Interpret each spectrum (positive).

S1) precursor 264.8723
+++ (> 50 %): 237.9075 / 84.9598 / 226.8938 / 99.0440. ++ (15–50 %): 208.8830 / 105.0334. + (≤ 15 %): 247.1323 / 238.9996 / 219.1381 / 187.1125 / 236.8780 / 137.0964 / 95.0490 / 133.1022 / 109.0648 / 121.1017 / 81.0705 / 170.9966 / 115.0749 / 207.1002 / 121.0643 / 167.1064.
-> Likely inorganic or metal-containing ion. This scan alone may not settle the call. RT 7.9 min.

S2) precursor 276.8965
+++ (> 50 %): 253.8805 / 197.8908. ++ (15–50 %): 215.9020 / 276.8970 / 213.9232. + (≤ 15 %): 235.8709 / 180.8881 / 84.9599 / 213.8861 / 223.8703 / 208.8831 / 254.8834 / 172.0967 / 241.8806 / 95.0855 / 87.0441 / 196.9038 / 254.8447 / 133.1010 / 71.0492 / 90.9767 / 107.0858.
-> Likely inorganic or metal-containing ion. RT 7.9 min.

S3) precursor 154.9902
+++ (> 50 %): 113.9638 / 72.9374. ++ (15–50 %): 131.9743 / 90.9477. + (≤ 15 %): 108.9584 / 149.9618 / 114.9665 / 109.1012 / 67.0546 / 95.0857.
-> Likely inorganic or metal-containing ion. RT 7.9 min.

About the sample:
Species: Homo sapiens
Instrument: Q Exactive
Study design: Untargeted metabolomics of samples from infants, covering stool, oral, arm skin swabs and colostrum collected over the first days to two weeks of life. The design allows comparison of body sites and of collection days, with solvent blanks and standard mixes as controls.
Material: oral cavity swab
Extract: ethanol-water (9:1)
Time: day 6
Method: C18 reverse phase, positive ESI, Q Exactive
Tags: SEED, untargeted metabolomics, fecal
MassIVE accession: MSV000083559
